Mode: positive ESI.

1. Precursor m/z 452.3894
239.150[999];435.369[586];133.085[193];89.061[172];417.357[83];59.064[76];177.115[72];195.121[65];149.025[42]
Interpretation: Peaks explained: 435.369 C24H51O6+, 417.357 C24H49O5+, 239.150 C10H23O6+. Tentatively CCCCCCCCCCCCCCOCCOCCOCCOCCOCCO or a related isomer (C24H50O6, [M+NH4]+). RT 3.0 min.
Structure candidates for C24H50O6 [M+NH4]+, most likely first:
  CCCCCCCCCCCCCCOCCOCCOCCOCCOCCO, p=0.43
  CCCCCCCCCCCCC(C)OCCOCCOCCOCCOCCO (in silico), p=0.05
  other, p=0.52

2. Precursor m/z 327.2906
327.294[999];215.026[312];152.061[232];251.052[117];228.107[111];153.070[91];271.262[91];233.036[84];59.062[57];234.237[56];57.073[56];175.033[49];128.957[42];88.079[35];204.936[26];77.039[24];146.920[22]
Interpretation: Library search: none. Formula: undetermined. Fragments with one fitting formula: 77.039 C6H5+, 59.062 C2H7N2+. RT 3.2 min.

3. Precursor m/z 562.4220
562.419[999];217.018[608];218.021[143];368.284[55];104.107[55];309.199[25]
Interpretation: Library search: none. Candidate ion formulas, none certain: C30H61NO6P+ (87% of fragment height). The first would be C30H60NO6P as [M+H]+. Fragments with one fitting formula: 104.107 C5H14NO+. RT 3.3 min.

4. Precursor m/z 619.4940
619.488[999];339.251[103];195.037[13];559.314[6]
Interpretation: Ion formula probably C36H68NaO6+. A better scan would help confirm this. RT 3.4 min.

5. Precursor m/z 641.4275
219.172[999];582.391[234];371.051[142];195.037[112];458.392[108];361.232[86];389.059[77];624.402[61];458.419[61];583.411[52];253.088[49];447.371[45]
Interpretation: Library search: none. Candidate ion formulas, none certain: C36H57N4O6+ (77% of fragment height). RT 3.6 min.

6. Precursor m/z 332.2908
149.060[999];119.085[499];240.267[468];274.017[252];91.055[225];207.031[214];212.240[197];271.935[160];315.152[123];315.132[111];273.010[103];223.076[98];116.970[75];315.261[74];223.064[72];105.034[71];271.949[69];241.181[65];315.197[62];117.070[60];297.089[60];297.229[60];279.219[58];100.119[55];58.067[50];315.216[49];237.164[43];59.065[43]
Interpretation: Ion formula probably C20H39NNaO+. This ion alone may not settle the call. RT 3.7 min.

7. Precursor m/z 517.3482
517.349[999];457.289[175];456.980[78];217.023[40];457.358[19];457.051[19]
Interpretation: Ion formula probably C29H50NaO6+. This ion alone may not settle the call. RT 4.0 min.

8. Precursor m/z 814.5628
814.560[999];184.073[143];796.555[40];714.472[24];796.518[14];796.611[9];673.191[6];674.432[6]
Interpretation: Fragments: 796.555 C44H79NO9P+, 714.472 C38H69NO9P+, 184.073 C5H15NO4P+. Likely formula C44H80NO10P ([M+H]+, ion C44H81NO10P+). RT 4.0 min.

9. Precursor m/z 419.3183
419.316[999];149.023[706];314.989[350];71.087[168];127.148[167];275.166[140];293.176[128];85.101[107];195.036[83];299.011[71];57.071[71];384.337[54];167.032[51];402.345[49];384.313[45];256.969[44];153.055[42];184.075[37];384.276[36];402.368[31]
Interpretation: Likely formula C26H42O4 ([M+H]+, ion C26H43O4+). A better scan would help confirm this. RT 4.5 min.
Structure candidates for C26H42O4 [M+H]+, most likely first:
  Diisononyl phthalate, CC(C)CCCCCCOC(=O)c1ccccc1C(=O)OCCCCCCC(C)C, p=0.19
  Bis(3,5,5-trimethylhexyl) phthalate, CC(CCOC(=O)c1ccccc1C(=O)OCCC(C)CC(C)(C)C)CC(C)(C)C, p=0.08
  bis(3,4,5-trimethylhexyl) benzene-1,2-dicarboxylate, CC(C)C(C)C(C)CCOC(=O)c1ccccc1C(=O)OCCC(C)C(C)C(C)C, p=0.04
  bis(3,5,5-trimethylhexyl) benzene-1,4-dicarboxylate, CC(CCOC(=O)c1ccc(C(=O)OCCC(C)CC(C)(C)C)cc1)CC(C)(C)C, p=0.03
  other, p=0.66

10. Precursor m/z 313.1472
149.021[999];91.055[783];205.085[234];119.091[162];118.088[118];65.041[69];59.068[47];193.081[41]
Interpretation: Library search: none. Formula: undetermined. Fragments with one fitting formula: 118.088 C5H12NO2+, 91.055 C7H7+. Commonly read as 91.055 (benzyl or tropylium), though other structures fit. RT 5.1 min.

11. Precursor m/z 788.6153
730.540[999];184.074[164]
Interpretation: Fragment formulas: 730.540 C40H77NO8P+, 184.074 C5H15NO4P+. Tentatively the lipid PC 36:1 (C44H86NO8P, [M+H]+). RT 5.6 min.

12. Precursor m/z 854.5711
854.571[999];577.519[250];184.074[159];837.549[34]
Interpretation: Main product ions: 837.549 C43H82O13P+, 577.519 C37H69O4+, 184.074 C5H15NO4P+. Ion formula probably C43H85NO13P+. RT 5.8 min.

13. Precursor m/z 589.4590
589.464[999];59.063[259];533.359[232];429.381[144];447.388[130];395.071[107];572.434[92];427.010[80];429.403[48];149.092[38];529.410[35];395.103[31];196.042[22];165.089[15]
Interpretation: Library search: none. Formula: undetermined. Precursor loses NH3 to 572.434. Fragments with one fitting formula: 149.092 C5H13N2O3+. RT 5.8 min.

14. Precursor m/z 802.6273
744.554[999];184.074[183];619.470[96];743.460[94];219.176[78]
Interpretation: Main product ions: 744.554 C41H79NO8P+, 619.470 C34H68O7P+, 184.074 C5H15NO4P+. Likely formula C45H88NO8P ([M+H]+, ion C45H89NO8P+). RT 6.0 min.

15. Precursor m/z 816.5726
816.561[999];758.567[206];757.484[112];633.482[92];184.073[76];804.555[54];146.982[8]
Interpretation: Tentatively the lipid PC 36:3;O2 (C44H82NO10P, [M+H]+). This spectrum alone may not be enough to confirm it. RT 6.1 min.

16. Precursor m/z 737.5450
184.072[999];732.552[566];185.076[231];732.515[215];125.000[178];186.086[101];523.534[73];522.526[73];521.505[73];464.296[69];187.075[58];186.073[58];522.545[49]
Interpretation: Main product ions: 522.526 C34H68NO2+, 521.505 C33H65N2O2+. Tentatively CCCCCCCCCCCCCCCC(=O)OCC(COP(=O)([O-])OCC[N+](C)(C)C)OOC(=O)NCCCCCCCCCCCCC or a related isomer (C38H77N2O9P, [M+H]+). RT 6.1 min.
Structure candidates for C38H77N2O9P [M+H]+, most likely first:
  CCCCCCCCCCCCCCCC(=O)OCC(COP(=O)([O-])OCC[N+](C)(C)C)OOC(=O)NCCCCCCCCCCCCC, p=0.57
  other, p=0.43

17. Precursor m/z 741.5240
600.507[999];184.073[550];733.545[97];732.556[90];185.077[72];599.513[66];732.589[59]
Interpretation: Ion formula probably C41H75NO8P+. The selected precursor is its M+1 isotope peak. RT 6.1 min.

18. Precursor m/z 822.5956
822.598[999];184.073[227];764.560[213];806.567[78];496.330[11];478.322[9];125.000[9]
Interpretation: Ion formula probably C47H85NO8P+. A better scan would help confirm this. RT 6.2 min.

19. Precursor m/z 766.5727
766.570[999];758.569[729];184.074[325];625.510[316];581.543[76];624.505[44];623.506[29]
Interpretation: Composition C44H81NO7P+; not identified further. RT 6.3 min.

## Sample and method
Organism or sample type: Homo sapiens
This injection: time: about 3 weeks, before tenth ECT; method: QTOF positive mode; clinical group: treatment-resistant depression; treatment: electroconvulsive therapy; material: blood plasma
Dataset: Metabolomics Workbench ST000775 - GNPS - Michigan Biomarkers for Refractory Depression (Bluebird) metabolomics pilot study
